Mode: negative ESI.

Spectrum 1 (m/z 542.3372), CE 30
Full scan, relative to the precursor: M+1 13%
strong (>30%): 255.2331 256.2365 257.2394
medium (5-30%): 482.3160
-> A weak lead: LPC 16:0, C24H50NO7P, [M+HCOO]-. What was isolated is the M+2 isotope of that ion. Retention 2.9 min.

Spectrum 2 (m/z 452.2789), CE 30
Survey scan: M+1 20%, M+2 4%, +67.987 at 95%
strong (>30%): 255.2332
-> A weak lead: LPE 16:0, C21H44NO7P, [M-H]-. Retention 2.9 min.
Peaks: 255.2332 = C16H31O2-

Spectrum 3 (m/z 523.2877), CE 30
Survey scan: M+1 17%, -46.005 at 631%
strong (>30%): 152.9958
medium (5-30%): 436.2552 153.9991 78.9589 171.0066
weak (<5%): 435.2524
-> Ion formula C24H45NO9P-; adduct and structure open. Likely class: Glycerophospholipids. What was isolated is the M+1 isotope of that ion. Retention 2.9 min.

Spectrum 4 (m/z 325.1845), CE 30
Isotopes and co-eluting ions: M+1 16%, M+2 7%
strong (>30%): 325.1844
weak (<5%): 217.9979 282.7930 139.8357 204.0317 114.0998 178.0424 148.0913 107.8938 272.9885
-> Ion formula C18H29O3S-; adduct and structure open. A better scan would help confirm this. Retention 2.9 min.

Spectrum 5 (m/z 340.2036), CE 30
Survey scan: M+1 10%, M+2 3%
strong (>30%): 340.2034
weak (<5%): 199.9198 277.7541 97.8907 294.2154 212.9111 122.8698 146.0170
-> Best ion formula, uncertain: C19H31O3S-. What was isolated is the M+1 isotope of that ion. Retention 3.0 min.

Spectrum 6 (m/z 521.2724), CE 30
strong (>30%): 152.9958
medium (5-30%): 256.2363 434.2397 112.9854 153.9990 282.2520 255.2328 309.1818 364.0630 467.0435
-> A weak lead: LPS 18:2, C24H44NO9P, [M-H]-. What was isolated is the M+1 isotope of that ion. Retention 3.0 min.

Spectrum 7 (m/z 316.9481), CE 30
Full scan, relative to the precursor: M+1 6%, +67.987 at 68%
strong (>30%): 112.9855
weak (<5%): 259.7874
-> Likely inorganic or metal-containing ion. Retention 3.0 min.

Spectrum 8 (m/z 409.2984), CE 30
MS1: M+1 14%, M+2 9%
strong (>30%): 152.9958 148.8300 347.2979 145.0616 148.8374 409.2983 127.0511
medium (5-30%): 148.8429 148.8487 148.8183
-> Best ion formula, uncertain: C23H39N2O4-. What was isolated is the M+2 isotope of that ion. Retention 3.0 min.

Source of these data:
Sample origin: Helicoverpa armigera
Mass spectrometer: Thermo Fusion Tribrid Orbitrap
This injection: medium: artificial diet; method: negative mode; time: mid response (12-24 h); material: whole larvae; treatment: artificial diet with rCanPI-7 protease inhibitor; sample source: Mid
Title: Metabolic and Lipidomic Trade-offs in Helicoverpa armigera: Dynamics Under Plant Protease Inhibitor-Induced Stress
